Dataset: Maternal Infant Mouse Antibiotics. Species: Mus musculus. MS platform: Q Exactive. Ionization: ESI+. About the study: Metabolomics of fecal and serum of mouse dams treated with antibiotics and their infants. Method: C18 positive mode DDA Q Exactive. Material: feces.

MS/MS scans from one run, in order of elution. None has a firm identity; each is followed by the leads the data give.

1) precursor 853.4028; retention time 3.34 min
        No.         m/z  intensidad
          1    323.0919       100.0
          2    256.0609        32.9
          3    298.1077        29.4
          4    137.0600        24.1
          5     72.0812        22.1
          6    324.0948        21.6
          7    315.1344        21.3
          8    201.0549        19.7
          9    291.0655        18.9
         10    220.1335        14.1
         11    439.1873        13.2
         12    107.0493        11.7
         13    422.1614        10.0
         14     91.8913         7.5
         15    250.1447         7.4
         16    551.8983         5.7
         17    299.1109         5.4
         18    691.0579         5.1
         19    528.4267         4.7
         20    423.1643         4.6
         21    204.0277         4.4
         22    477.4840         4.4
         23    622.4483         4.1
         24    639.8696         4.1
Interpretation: Small ions: 137.0600 C8H9O2+, 107.0493 C7H7O+, 72.0812 C4H10N+.

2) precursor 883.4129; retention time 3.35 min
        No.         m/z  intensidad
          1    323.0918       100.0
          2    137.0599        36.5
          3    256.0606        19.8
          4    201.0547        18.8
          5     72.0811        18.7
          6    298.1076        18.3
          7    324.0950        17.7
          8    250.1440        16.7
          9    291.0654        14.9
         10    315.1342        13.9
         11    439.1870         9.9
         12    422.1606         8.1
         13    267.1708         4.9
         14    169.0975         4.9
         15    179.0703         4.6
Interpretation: Small ions: 137.0599 C8H9O2+, 72.0811 C4H10N+.

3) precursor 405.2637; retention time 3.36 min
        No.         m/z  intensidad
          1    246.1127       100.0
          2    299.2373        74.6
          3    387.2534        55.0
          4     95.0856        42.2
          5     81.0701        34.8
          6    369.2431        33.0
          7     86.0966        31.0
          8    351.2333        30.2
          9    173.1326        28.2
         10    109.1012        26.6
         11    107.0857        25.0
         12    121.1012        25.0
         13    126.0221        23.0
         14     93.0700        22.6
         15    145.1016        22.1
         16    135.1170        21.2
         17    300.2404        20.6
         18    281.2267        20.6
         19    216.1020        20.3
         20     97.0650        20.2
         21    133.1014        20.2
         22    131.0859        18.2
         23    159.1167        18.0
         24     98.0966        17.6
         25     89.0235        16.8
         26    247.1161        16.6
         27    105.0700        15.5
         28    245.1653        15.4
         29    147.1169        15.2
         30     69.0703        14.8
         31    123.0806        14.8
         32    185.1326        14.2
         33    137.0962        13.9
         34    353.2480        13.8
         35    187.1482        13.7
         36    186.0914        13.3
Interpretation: Neutral losses: H2O to 387.2534, 2 H2O to 369.2431. Small ions: 173.1326 C13H17+, 159.1167 C12H15+, 147.1169 C11H15+, 145.1016 C11H13+, 137.0962 C9H13O+, 135.1170 C10H15+, 133.1014 C10H13+, 131.0859 C10H11+, 123.0806 C8H11O+, 121.1012 C9H13+, 109.1012 C8H13+, 107.0857 C8H11+, 105.0700 C8H9+, 98.0966 C6H12N+, 97.0650 C6H9O+, 95.0856 C7H11+, 93.0700 C7H9+, 89.0235 C3H5O3+, 86.0966 C5H12N+, 81.0701 C6H9+, 69.0703 C5H9+.

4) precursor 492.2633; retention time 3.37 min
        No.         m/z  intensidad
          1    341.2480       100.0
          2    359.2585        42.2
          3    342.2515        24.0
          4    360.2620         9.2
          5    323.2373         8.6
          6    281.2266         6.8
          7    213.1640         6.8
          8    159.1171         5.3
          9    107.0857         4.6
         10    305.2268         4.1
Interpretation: C23H42NO8S+; most likely C23H38O8S as [M+NH4]+. No structure assigned.

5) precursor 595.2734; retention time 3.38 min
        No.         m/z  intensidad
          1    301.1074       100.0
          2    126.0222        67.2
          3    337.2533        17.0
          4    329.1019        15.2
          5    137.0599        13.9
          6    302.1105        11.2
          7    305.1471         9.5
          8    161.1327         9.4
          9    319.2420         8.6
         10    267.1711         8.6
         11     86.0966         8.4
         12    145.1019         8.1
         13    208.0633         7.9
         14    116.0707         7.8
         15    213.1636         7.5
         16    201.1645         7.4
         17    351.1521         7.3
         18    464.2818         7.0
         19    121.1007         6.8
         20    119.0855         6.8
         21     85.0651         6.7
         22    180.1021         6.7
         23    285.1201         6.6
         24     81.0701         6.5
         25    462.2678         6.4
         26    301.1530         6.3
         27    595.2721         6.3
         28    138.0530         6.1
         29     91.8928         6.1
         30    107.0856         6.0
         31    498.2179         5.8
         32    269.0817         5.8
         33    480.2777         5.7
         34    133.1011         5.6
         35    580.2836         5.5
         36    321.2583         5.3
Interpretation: C29H40N4NaO8+; most likely C29H40N4O8 as [M+Na]+. No structure assigned.
Annotated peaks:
  81.0701 = C6H9+
  85.0651 = C5H9O+
  86.0966 = C5H12N+
  107.0856 = C8H11+
  116.0707 = C5H10NO2+
  119.0855 = C9H11+
  121.1007 = C9H13+
  133.1011 = C10H13+
  137.0599 = C8H9O2+
  138.0530 = C5H9NNaO2+
  145.1019 = C11H13+
  161.1327 = C12H17+
  180.1021 = C10H14NO2+
  201.1645 = C15H21+
  213.1636 = C16H21+
  267.1711 = C14H23N2O3+
  285.1201 = C11H17N4O5+
  301.1530 = C15H22N2NaO3+
  305.1471 = C14H22N2NaO4+
  319.2420 = C24H31+
  321.2583 = C24H33+
  337.2533 = C24H33O+
  595.2721 = C29H40N4NaO8+ (precursor)

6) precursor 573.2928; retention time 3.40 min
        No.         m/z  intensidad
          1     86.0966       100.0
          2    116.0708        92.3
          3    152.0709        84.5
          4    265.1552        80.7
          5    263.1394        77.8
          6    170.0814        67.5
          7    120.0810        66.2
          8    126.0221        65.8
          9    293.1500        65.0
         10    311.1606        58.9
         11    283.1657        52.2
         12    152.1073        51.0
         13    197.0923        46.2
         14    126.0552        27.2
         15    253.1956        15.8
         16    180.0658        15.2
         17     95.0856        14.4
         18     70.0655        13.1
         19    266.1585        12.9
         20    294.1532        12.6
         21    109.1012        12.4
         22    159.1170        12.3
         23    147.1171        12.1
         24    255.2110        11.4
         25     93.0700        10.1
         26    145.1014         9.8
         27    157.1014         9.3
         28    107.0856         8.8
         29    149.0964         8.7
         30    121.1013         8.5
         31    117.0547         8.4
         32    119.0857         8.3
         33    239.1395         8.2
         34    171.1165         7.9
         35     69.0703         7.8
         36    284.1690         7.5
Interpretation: Best ion formula, uncertain: C29H41N4O8+. This ion alone may not settle the call.
Annotated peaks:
  69.0703 = C5H9+
  70.0655 = C4H8N+
  86.0966 = C5H12N+
  93.0700 = C7H9+
  95.0856 = C7H11+
  107.0856 = C8H11+
  109.1012 = C8H13+
  116.0708 = C5H10NO2+
  117.0547 = C5H9O3+
  119.0857 = C9H11+
  120.0810 = C8H10N+
  121.1013 = C9H13+
  126.0552 = C6H8NO2+
  145.1014 = C11H13+
  147.1171 = C11H15+
  149.0964 = C10H13O+
  152.0709 = C8H10NO2+
  152.1073 = C9H14NO+
  157.1014 = C12H13+
  159.1170 = C12H15+
  170.0814 = C8H12NO3+
  171.1165 = C13H15+
  180.0658 = C9H10NO3+
  197.0923 = C9H13N2O3+
  239.1395 = C12H19N2O3+
  253.1956 = C19H25+
  255.2110 = C19H27+
  263.1394 = C14H19N2O3+
  265.1552 = C14H21N2O3+
  283.1657 = C14H23N2O4+
  293.1500 = C15H21N2O4+
  311.1606 = C15H23N2O5+

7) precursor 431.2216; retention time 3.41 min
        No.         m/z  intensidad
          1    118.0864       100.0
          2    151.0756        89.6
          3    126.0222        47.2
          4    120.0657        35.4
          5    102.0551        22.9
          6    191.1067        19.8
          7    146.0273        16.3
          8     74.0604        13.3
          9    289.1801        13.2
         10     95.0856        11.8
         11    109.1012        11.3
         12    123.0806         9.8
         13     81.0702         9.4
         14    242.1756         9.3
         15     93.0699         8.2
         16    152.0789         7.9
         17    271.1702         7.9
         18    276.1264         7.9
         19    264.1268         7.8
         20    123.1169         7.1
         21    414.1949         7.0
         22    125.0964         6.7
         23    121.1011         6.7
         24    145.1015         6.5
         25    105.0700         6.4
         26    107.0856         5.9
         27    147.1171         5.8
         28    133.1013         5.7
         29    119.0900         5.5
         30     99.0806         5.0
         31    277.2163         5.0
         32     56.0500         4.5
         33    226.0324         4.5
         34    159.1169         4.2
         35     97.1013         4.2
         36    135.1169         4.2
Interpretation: C20H35N2O6S+; most likely C20H31NO6S as [M+NH4]+. No structure assigned. Likely class: Benzopyrans.
Annotated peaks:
  56.0500 = C3H6N+
  74.0604 = C3H8NO+
  81.0702 = C6H9+
  93.0699 = C7H9+
  95.0856 = C7H11+
  97.1013 = C7H13+
  99.0806 = C6H11O+
  102.0551 = C4H8NO2+
  105.0700 = C8H9+
  107.0856 = C8H11+
  109.1012 = C8H13+
  118.0864 = C5H12NO2+
  120.0657 = C4H10NO3+
  121.1011 = C9H13+
  123.0806 = C8H11O+
  123.1169 = C9H15+
  125.0964 = C8H13O+
  126.0222 = C2H8NO3S+
  133.1013 = C10H13+
  135.1169 = C10H15+
  145.1015 = C11H13+
  146.0273 = C5H8NO2S+
  147.1171 = C11H15+
  151.0756 = C9H11O2+
  159.1169 = C12H15+
  191.1067 = C12H15O2+
  226.0324 = C13H8NOS+
  242.1756 = C13H24NO3+ (loss of C7H11NO3S)
  264.1268 = C11H22NO4S+ (loss of C9H13NO2)
  271.1702 = C18H23O2+ (loss of C2H12N2O4S)
  276.1264 = C12H22NO4S+ (loss of C8H13NO2)
  277.2163 = C18H29O2+ (loss of C2H6N2O4S)
  289.1801 = C18H25O3+ (loss of C2H10N2O3S)
  414.1949 = C20H32NO6S+ (loss of NH3)
Ranked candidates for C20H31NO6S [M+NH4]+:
  Cc1c(O)cc2c(c1C)OC(C)(CCCC(C)C(=O)NCCS(=O)(=O)O)CC2 (in silico) (0.15)
  none of these (0.85)

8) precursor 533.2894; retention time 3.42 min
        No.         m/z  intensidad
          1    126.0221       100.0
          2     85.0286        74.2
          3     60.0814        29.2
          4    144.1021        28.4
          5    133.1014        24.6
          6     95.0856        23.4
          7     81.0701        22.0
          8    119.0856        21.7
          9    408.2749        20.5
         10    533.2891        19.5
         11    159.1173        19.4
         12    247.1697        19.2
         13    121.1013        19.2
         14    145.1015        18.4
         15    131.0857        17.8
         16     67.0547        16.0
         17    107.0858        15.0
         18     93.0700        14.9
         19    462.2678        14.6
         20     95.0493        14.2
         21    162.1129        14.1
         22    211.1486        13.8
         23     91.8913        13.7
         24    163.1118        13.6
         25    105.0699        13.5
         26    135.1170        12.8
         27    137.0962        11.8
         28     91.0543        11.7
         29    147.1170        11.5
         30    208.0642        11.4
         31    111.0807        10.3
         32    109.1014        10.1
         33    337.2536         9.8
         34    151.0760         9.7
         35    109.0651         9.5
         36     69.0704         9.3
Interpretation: Best ion formula, uncertain: C25H45N2O8S+.
Annotated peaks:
  60.0814 = C3H10N+
  67.0547 = C5H7+
  69.0704 = C5H9+
  81.0701 = C6H9+
  85.0286 = C4H5O2+
  91.0543 = C7H7+
  93.0700 = C7H9+
  95.0493 = C6H7O+
  95.0856 = C7H11+
  105.0699 = C8H9+
  107.0858 = C8H11+
  109.0651 = C7H9O+
  109.1014 = C8H13+
  111.0807 = C7H11O+
  119.0856 = C9H11+
  121.1013 = C9H13+
  126.0221 = C2H8NO3S+
  131.0857 = C10H11+
  133.1014 = C10H13+
  135.1170 = C10H15+
  137.0962 = C9H13O+
  144.1021 = C7H14NO2+
  145.1015 = C11H13+
  147.1170 = C11H15+
  151.0760 = C9H11O2+
  159.1173 = C12H15+
  162.1129 = C7H16NO3+
  163.1118 = C11H15O+
  208.0642 = C7H14NO4S+
  211.1486 = C16H19+
  247.1697 = C16H23O2+
  337.2536 = C24H33O+ (loss of CH12N2O7S)
  408.2749 = C23H38NO5+ (loss of C2H7NO3S)
  533.2891 = C25H45N2O8S+ (precursor)
Ranked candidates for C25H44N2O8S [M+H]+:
  C[N+](C)(C)CC(CC(=O)[O-])OC(=O)CCCCC=CCC=CCCCCCC(=O)NCCS(=O)(=O)O (in silico) (0.15)
  none of these (0.85)

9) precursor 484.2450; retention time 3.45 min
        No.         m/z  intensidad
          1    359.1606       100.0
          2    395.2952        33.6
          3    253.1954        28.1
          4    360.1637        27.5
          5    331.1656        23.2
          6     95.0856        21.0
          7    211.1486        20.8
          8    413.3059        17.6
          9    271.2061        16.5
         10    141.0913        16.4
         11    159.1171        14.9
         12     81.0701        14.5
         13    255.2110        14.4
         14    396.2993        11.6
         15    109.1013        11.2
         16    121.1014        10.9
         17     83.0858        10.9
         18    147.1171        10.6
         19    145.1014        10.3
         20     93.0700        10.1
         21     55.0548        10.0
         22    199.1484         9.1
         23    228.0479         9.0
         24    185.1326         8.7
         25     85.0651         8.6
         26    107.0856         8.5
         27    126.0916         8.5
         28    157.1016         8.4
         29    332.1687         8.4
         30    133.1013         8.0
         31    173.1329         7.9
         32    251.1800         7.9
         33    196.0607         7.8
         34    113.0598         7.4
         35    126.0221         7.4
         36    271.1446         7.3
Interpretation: The ion is C26H34N3O6+. Likely class: Tetrapyrroles and derivatives. A better scan would help confirm this.
Annotated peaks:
  55.0548 = C4H7+
  81.0701 = C6H9+
  83.0858 = C6H11+
  85.0651 = C5H9O+
  93.0700 = C7H9+
  95.0856 = C7H11+
  107.0856 = C8H11+
  109.1013 = C8H13+
  113.0598 = C6H9O2+
  121.1014 = C9H13+
  126.0916 = C7H12NO+
  133.1013 = C10H13+
  141.0913 = C8H13O2+
  145.1014 = C11H13+
  147.1171 = C11H15+
  157.1016 = C12H13+
  159.1171 = C12H15+
  173.1329 = C13H17+
  185.1326 = C14H17+
  196.0607 = C9H10NO4+
  199.1484 = C15H19+
  211.1486 = C16H19+
  251.1800 = C19H23+
  253.1954 = C19H25+
  255.2110 = C19H27+
  271.1446 = C16H19N2O2+
  271.2061 = C19H27O+
  331.1656 = C18H23N2O4+ (loss of C8H11NO2)
  359.1606 = C19H23N2O5+ (loss of C7H11NO)

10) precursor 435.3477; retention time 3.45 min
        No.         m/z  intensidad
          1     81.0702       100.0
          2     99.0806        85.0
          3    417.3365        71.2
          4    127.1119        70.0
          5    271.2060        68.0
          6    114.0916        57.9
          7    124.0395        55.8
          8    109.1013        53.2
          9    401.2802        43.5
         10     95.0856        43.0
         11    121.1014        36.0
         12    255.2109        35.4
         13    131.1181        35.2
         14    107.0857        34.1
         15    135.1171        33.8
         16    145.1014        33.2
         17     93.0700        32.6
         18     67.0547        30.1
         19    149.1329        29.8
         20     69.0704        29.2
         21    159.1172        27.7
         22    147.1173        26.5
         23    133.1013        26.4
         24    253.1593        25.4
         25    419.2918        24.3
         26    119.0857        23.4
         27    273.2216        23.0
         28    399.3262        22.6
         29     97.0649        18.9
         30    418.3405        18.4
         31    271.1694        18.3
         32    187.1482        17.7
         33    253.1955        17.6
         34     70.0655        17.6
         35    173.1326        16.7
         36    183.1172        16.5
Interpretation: Neutral losses: H2O to 417.3365, 2 H2O to 399.3262. Small ions: 173.1326 C13H17+, 159.1172 C12H15+, 149.1329 C11H17+, 147.1173 C11H15+, 145.1014 C11H13+, 135.1171 C10H15+, 133.1013 C10H13+, 131.1181 C6H15N2O+, 127.1119 C8H15O+, 124.0395 C6H6NO2+, 121.1014 C9H13+, 119.0857 C9H11+, 114.0916 C6H12NO+, 109.1013 C8H13+, 107.0857 C8H11+, 99.0806 C6H11O+, 97.0649 C6H9O+, 95.0856 C7H11+, 93.0700 C7H9+, 81.0702 C6H9+, 70.0655 C4H8N+, 69.0704 C5H9+, 67.0547 C5H7+.

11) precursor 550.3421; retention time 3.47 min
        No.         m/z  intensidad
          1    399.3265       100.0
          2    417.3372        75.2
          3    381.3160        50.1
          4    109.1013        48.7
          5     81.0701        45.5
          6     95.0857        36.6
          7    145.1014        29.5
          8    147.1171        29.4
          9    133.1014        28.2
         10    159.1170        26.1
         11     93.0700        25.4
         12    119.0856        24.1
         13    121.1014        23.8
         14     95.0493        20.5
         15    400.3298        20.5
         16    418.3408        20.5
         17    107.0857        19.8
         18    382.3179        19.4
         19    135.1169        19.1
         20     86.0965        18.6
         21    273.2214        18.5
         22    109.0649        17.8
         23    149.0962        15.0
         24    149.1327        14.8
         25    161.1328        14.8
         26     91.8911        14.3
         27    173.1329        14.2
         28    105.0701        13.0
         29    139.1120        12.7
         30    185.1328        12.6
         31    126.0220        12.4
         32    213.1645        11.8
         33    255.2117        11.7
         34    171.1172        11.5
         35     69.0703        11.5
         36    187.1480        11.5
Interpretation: The ion is C27H52NO8S+. Likely class: Steroids and steroid derivatives.
Annotated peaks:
  69.0703 = C5H9+
  81.0701 = C6H9+
  93.0700 = C7H9+
  95.0493 = C6H7O+
  95.0857 = C7H11+
  105.0701 = C8H9+
  107.0857 = C8H11+
  109.0649 = C7H9O+
  109.1013 = C8H13+
  119.0856 = C9H11+
  121.1014 = C9H13+
  133.1014 = C10H13+
  135.1169 = C10H15+
  139.1120 = C9H15O+
  145.1014 = C11H13+
  147.1171 = C11H15+
  149.0962 = C10H13O+
  149.1327 = C11H17+
  159.1170 = C12H15+
  161.1328 = C12H17+
  171.1172 = C13H15+
  173.1329 = C13H17+
  185.1328 = C14H17+
  187.1480 = C14H19+
  213.1645 = C16H21+
  255.2117 = C19H27+
  273.2214 = C19H29O+

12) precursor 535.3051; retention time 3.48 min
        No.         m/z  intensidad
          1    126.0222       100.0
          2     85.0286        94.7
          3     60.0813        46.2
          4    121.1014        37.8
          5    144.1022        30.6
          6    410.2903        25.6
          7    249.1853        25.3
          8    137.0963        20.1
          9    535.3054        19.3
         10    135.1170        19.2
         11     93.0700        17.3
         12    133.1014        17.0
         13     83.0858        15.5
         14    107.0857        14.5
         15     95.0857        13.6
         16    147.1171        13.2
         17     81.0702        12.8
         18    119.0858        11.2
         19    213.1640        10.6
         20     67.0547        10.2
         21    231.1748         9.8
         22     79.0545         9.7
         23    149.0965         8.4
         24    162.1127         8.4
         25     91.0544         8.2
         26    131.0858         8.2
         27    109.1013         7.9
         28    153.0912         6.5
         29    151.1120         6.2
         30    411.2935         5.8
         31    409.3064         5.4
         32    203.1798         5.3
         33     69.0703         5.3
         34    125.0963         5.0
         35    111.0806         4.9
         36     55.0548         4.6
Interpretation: C25H47N2O8S+; most likely C25H46N2O8S as [M+H]+. No structure assigned.
Annotated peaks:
  55.0548 = C4H7+
  60.0813 = C3H10N+
  67.0547 = C5H7+
  69.0703 = C5H9+
  79.0545 = C6H7+
  81.0702 = C6H9+
  83.0858 = C6H11+
  85.0286 = C4H5O2+
  91.0544 = C7H7+
  93.0700 = C7H9+
  95.0857 = C7H11+
  107.0857 = C8H11+
  109.1013 = C8H13+
  111.0806 = C7H11O+
  119.0858 = C9H11+
  121.1014 = C9H13+
  125.0963 = C8H13O+
  126.0222 = C2H8NO3S+
  131.0858 = C10H11+
  133.1014 = C10H13+
  135.1170 = C10H15+
  137.0963 = C9H13O+
  144.1022 = C7H14NO2+
  147.1171 = C11H15+
  149.0965 = C10H13O+
  151.1120 = C10H15O+
  153.0912 = C9H13O2+
  162.1127 = C7H16NO3+
  203.1798 = C15H23+
  213.1640 = C16H21+
  231.1748 = C16H23O+
  249.1853 = C16H25O2+
  409.3064 = C23H41N2O4+ (loss of C2H6O4S)
  410.2903 = C23H40NO5+ (loss of C2H7NO3S)
  535.3054 = C25H47N2O8S+ (precursor)
Ranked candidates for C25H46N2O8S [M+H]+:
  C[N+](C)(C)CC(CC(=O)[O-])OC(=O)CCCCCCCC=CCCCCCC(=O)NCCS(=O)(=O)O (in silico) (0.18)
  none of these (0.82)

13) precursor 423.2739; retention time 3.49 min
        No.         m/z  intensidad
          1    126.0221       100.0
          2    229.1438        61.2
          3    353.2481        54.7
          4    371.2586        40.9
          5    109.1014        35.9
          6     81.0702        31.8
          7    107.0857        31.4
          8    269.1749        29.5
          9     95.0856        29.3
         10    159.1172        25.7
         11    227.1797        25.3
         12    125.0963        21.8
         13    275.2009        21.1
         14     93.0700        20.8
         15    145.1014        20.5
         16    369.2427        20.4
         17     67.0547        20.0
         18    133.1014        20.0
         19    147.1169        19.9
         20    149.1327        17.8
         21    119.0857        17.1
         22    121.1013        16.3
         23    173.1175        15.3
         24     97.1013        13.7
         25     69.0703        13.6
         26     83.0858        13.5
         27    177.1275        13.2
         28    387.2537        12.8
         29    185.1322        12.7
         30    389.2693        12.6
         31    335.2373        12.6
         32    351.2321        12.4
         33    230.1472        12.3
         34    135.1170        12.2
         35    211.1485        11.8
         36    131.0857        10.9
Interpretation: The ion is C24H39O6+. A better scan would help confirm this.
Annotated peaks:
  67.0547 = C5H7+
  69.0703 = C5H9+
  81.0702 = C6H9+
  83.0858 = C6H11+
  93.0700 = C7H9+
  95.0856 = C7H11+
  97.1013 = C7H13+
  107.0857 = C8H11+
  109.1014 = C8H13+
  119.0857 = C9H11+
  121.1013 = C9H13+
  125.0963 = C8H13O+
  131.0857 = C10H11+
  133.1014 = C10H13+
  135.1170 = C10H15+
  145.1014 = C11H13+
  147.1169 = C11H15+
  149.1327 = C11H17+
  159.1172 = C12H15+
  173.1175 = C9H17O3+
  177.1275 = C12H17O+
  185.1322 = C14H17+
  211.1485 = C16H19+
  227.1797 = C17H23+ (loss of C7H16O6)
  229.1438 = C12H21O4+ (loss of C12H18O2)
  269.1749 = C15H25O4+ (loss of C9H14O2)
  275.2009 = C18H27O2+ (loss of C6H12O4)
  351.2321 = C24H31O2+ (loss of H8O4)
  369.2427 = C24H33O3+ (loss of 3 H2O)
  387.2537 = C24H35O4+ (loss of 2 H2O)

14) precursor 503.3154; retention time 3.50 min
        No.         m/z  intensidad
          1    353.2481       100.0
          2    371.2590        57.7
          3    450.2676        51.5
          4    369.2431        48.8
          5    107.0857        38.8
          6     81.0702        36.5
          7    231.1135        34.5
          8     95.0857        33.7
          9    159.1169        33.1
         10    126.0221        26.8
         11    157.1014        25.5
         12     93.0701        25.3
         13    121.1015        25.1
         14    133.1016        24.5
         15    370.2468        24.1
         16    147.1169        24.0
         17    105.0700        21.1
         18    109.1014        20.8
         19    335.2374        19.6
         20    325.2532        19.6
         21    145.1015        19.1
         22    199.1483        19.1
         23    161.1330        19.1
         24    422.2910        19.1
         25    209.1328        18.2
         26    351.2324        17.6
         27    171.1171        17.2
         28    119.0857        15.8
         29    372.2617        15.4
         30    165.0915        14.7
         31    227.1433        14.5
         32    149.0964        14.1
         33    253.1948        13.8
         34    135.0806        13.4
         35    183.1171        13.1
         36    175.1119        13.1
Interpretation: Small ions: 171.1171 C13H15+, 165.0915 C10H13O2+, 161.1330 C12H17+, 159.1169 C12H15+, 157.1014 C12H13+, 149.0964 C10H13O+, 147.1169 C11H15+, 145.1015 C11H13+, 135.0806 C9H11O+, 133.1016 C10H13+, 121.1015 C9H13+, 119.0857 C9H11+, 109.1014 C8H13+, 107.0857 C8H11+, 105.0700 C8H9+, 95.0857 C7H11+, 93.0701 C7H9+, 81.0702 C6H9+. Formula candidates: C25H47N2O6S+ (100% of fragment height).

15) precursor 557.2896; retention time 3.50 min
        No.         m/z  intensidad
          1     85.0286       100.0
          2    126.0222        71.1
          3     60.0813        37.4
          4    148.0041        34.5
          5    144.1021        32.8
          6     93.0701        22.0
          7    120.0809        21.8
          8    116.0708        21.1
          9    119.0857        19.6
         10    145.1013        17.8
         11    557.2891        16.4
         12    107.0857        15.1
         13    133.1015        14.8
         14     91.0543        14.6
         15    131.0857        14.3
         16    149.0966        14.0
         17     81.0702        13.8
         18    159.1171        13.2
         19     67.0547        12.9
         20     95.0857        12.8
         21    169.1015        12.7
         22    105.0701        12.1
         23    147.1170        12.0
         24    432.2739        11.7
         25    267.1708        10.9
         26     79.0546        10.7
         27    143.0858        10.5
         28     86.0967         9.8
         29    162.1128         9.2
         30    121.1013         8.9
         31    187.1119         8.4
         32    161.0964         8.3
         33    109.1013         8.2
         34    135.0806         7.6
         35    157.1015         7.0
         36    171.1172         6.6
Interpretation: Best ion formula, uncertain: C27H45N2O8S+.
Annotated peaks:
  60.0813 = C3H10N+
  67.0547 = C5H7+
  79.0546 = C6H7+
  81.0702 = C6H9+
  85.0286 = C4H5O2+
  86.0967 = C5H12N+
  91.0543 = C7H7+
  93.0701 = C7H9+
  95.0857 = C7H11+
  105.0701 = C8H9+
  107.0857 = C8H11+
  109.1013 = C8H13+
  116.0708 = C5H10NO2+
  119.0857 = C9H11+
  120.0809 = C8H10N+
  121.1013 = C9H13+
  126.0222 = C2H8NO3S+
  131.0857 = C10H11+
  133.1015 = C10H13+
  135.0806 = C9H11O+
  143.0858 = C11H11+
  144.1021 = C7H14NO2+
  145.1013 = C11H13+
  147.1170 = C11H15+
  149.0966 = C10H13O+
  157.1015 = C12H13+
  159.1171 = C12H15+
  161.0964 = C11H13O+
  162.1128 = C7H16NO3+
  169.1015 = C13H13+
  171.1172 = C13H15+
  187.1119 = C13H15O+
  267.1708 = C14H23N2O3+
  432.2739 = C25H38NO5+ (loss of C2H7NO3S)
  557.2891 = C27H45N2O8S+ (precursor)
Ranked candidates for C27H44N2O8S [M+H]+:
  C[N+](C)(C)CC(CC(=O)[O-])OC(=O)CCCCC=CCC=CCC=CCC=CCC(=O)NCCS(=O)(=O)O (in silico) (0.12)
  none of these (0.88)
